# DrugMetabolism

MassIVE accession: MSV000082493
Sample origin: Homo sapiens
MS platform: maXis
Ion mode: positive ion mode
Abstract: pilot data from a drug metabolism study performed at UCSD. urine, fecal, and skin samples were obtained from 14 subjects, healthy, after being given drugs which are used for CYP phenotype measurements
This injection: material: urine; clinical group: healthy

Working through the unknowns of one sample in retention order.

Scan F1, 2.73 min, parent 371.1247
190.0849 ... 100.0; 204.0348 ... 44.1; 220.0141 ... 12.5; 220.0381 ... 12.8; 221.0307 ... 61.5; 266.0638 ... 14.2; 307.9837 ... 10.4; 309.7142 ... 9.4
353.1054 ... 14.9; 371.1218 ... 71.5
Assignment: Candidate ion formulas, none certain: C19H19N2O6+ (61% of fragment height).

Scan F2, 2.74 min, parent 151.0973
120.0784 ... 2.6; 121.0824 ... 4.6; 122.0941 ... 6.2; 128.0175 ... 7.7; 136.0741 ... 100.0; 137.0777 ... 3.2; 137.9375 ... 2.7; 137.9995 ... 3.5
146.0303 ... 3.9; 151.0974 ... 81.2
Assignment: Ion formula probably C7H11N4+.

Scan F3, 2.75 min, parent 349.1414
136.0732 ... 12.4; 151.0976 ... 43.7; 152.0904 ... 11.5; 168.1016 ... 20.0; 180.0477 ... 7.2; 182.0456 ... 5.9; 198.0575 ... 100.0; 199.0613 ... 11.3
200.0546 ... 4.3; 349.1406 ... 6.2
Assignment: Ion formula probably C20H22NaO4+. This ion alone may not settle the call. Some main peaks are unassigned, so the spectrum may be mixed.

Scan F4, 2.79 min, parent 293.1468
134.0706 ... 4.3; 197.0819 ... 17.1 = C10H13O4+ loss of C3H9N2Na; 209.0091 ... 5.8; 260.0624 ... 5.1; 266.8009 ... 6.0; 272.1642 ... 4.1; 275.2625 ... 5.8; 276.1180 ... 14.1 = C13H19NNaO4+ loss of NH3
288.1074 ... 4.7; 293.1462 ... 100.0 = C13H22N2NaO4+ (precursor)
Assignment: Ion C13H22N2NaO4+, likely [M+Na]+ of C13H22N2O4; structure open. This scan alone may not settle the call.

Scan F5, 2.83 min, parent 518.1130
203.0378 ... 4.7; 297.0582 ... 2.4 = C17H11ClFN2+; 324.0701 ... 40.2; 325.0732 ... 8.7; 326.0674 ... 15.1; 327.0717 ... 2.8; 342.0819 ... 21.4; 343.0863 ... 4.4
344.0788 ... 6.0; 518.1129 ... 100.0 = C24H22ClFN3O7+ (precursor)
Assignment: Tentatively 1-hydroxymidazolam beta-glucuronide, O=C(O)C1OC(OCc2ncc3n2-c2ccc(Cl)cc2C(c2ccccc2F)=NC3)C(O)C(O)C1O or a related isomer (C24H21ClFN3O7, [M+H]+). Likely class: Benzodiazepines.
Chance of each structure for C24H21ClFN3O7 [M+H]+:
  1-hydroxymidazolam beta-glucuronide, O=C(O)C1OC(OCc2ncc3n2-c2ccc(Cl)cc2C(c2ccccc2F)=NC3)C(O)C(O)C1O: 0.67
  4-hydroxymidazolam beta-glucuronide, Cc1ncc2n1-c1ccc(Cl)cc1C(c1ccccc1F)=NC2OC1OC(C(=O)O)C(O)C(O)C1O: 0.05
  not listed: 0.28

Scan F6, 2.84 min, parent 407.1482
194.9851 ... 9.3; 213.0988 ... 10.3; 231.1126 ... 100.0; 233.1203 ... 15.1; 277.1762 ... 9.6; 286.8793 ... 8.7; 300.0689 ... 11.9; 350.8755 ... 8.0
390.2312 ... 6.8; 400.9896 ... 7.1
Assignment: Mass differences fit C6H8O6 to 231.1126. Candidate ion formulas, none certain: C16H27N2O8S+ (63% of fragment height).

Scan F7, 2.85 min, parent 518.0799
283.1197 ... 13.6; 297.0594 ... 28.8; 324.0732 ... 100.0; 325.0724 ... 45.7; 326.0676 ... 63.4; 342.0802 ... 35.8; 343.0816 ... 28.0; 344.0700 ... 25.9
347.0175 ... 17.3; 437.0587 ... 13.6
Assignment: No annotation.

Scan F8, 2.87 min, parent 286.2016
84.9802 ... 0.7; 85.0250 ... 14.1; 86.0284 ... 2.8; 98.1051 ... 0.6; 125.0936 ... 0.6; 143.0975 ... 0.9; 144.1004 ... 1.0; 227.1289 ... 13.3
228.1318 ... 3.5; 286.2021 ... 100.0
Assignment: Composition C15H28NO4+; not identified further. This scan alone may not settle the call.
